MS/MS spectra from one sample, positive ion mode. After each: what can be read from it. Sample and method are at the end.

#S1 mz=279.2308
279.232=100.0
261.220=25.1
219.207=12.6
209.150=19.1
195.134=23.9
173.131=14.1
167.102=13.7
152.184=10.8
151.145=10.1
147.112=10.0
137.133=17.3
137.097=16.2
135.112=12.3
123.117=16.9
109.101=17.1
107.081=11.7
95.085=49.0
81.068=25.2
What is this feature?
The ion is C18H31O2+. Eluted at 365 s.

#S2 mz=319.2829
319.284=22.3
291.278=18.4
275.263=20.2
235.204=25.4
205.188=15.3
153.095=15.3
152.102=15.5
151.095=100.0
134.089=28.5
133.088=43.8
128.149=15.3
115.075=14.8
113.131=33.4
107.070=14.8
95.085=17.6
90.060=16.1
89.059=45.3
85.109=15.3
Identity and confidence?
C18H39O4+; most likely C18H38O4 as [M+H]+. No structure assigned. Some main peaks are unassigned, so the spectrum may be mixed. Eluted at 359 s.

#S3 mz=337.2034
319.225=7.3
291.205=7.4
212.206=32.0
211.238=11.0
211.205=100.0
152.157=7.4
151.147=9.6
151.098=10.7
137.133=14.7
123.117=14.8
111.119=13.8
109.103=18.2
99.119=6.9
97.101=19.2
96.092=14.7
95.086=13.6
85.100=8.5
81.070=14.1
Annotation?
Best ion formula, uncertain: C16H33O5S+. Another ion of the same compound would help confirm this. Eluted at 358 s.
Annotated peaks: m/z 81.070 C6H9+ | m/z 85.100 C6H13+ | m/z 95.086 C7H11+ | m/z 97.101 C7H13+ | m/z 123.117 C9H15+ | m/z 151.147 C11H19+ | m/z 211.205 C14H27O+

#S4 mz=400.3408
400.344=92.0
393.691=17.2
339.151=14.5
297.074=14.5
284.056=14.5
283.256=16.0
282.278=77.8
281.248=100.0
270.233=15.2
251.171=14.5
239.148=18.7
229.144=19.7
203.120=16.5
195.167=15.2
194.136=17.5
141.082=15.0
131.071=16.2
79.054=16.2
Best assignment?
Tentative formulas, best first: C23H46NO4+ (34% of fragment height). Fragments with one fitting formula: 131.071 C6H11O3+, 79.054 C6H7+. Eluted at 353 s.

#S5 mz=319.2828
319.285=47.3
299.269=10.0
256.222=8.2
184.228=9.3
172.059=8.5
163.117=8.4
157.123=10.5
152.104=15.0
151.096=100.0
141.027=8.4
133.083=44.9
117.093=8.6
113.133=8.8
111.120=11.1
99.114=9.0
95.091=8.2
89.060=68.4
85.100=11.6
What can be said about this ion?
[M+H]+ of C18H38O4; a weak lead is Triethylene Glycol Monododecyl Ether, CCCCCCCCCCCCOCCOCCOCCO or something close to it. Likely class: Organooxygen compounds. Eluted at 359 s.
Annotated peaks: m/z 85.100 C6H13+ | m/z 113.133 C8H17+ | m/z 151.096 C6H15O4+ | m/z 319.285 C18H39O4+ (precursor)
Structure candidates for C18H38O4 [M+H]+, most likely first: Triethylene Glycol Monododecyl Ether, CCCCCCCCCCCCOCCOCCOCCO: 0.40 | other: 0.60

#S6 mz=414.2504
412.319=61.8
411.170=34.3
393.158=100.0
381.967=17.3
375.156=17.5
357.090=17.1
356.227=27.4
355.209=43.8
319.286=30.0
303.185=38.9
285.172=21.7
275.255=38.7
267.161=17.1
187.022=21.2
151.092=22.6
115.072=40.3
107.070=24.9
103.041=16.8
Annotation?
Best ion formula, uncertain: C18H40NO7S+. This scan alone may not settle the call. Some main peaks are unassigned, so the spectrum may be mixed. Eluted at 357 s.

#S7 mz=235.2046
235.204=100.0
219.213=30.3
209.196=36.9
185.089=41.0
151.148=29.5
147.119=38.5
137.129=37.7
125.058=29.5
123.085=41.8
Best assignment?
The ion is C16H27O+. This scan alone may not settle the call. Some main peaks are unassigned, so the spectrum may be mixed. Eluted at 359 s.

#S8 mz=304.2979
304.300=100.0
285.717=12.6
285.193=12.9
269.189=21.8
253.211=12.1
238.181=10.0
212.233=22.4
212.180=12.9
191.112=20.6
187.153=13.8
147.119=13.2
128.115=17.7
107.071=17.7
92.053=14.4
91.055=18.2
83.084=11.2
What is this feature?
Best ion formula, uncertain: C21H38N+. Some main peaks are unassigned, so the spectrum may be mixed. Eluted at 356 s.

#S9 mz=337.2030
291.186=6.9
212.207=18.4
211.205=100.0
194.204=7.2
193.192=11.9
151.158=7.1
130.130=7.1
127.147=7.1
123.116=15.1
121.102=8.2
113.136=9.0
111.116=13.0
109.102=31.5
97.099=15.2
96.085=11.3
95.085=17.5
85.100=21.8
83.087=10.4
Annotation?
Best ion formula, uncertain: C16H33O5S+. Another ion of the same compound would help confirm this. Eluted at 357 s.
Annotated peaks: m/z 95.085 C7H11+ | m/z 109.102 C8H13+ | m/z 111.116 C8H15+ | m/z 121.102 C9H13+ | m/z 123.116 C9H15+ | m/z 127.147 C9H19+ | m/z 211.205 C14H27O+

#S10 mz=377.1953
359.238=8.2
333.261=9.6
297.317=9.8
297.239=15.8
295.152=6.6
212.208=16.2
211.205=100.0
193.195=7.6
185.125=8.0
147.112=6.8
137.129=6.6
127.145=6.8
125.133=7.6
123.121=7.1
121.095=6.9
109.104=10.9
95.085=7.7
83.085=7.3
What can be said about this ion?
Tentative formulas, best first: C21H29O6+ (32% of fragment height). Precursor loses SO3 to 297.239. Fragments with one fitting formula: 147.112 C6H15N2O2+, 95.085 C7H11+, 83.085 C6H11+. Eluted at 357 s.

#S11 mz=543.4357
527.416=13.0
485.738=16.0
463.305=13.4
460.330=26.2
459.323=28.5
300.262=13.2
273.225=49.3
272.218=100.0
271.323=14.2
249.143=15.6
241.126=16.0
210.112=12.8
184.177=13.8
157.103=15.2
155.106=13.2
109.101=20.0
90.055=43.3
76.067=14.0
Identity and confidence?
The ion is C30H59N2O6+. This scan alone may not settle the call. Some main peaks are unassigned, so the spectrum may be mixed. Eluted at 356 s.

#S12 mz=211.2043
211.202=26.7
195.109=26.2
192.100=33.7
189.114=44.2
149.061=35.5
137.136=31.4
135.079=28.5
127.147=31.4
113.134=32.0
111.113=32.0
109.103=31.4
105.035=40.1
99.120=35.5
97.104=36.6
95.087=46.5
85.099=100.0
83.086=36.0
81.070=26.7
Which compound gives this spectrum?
Best ion formula, uncertain: C14H27O+. Some main peaks are unassigned, so the spectrum may be mixed. Eluted at 361 s.

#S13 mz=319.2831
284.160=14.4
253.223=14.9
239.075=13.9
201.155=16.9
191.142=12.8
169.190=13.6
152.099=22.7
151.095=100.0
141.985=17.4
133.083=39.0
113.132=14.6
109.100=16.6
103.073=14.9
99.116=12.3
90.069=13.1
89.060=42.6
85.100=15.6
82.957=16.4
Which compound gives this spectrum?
C18H39O4+; most likely C18H38O4 as [M+H]+. No structure assigned. Some main peaks are unassigned, so the spectrum may be mixed. Eluted at 361 s.

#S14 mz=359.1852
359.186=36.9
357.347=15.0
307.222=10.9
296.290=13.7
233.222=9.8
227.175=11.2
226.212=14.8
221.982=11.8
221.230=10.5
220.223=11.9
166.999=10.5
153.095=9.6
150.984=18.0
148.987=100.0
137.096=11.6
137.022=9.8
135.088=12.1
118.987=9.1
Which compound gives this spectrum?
Best ion formula, uncertain: C16H32NaO5S+. Eluted at 362 s.

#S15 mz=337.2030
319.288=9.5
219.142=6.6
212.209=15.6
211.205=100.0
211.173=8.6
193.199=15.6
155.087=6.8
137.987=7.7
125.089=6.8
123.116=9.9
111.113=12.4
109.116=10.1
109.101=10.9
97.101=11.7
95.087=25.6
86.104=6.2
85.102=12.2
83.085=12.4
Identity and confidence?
Best ion formula, uncertain: C16H33O5S+. Eluted at 360 s.
Annotated peaks: m/z 83.085 C6H11+ | m/z 85.102 C6H13+ | m/z 97.101 C7H13+ | m/z 109.101 C8H13+ | m/z 123.116 C9H15+ | m/z 211.205 C14H27O+ | m/z 219.142 C11H23O2S+
Structure candidates for C16H32O5S [M+H]+, most likely first: 2-tetradecanoyloxyethanesulfonic acid, CCCCCCCCCCCCCC(=O)OCCS(=O)(=O)O: 0.08 | 2-hydroxyethylsulfonyl tetradecanoate, CCCCCCCCCCCCCC(=O)OS(=O)(=O)CCO: 0.05 | other: 0.87

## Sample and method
Species: Homo sapiens
Acquired on: maXis
Preparation in this study: Moist swabs (50% ethanol) extracted in ethanol-water 1:1; reverse phase C18 LC, positive electrospray on a maXis Impact HD QTOF; amitriptyline as internal standard.
Clinical group: healthy
Method: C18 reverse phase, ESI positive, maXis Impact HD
Material: skin swab, thumb
Extract: ethanol-water (1:1)
Project: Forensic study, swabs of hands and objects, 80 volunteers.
Tags: Forensic, Objects, Human habitat, Hands, Skin, Swab
Accession: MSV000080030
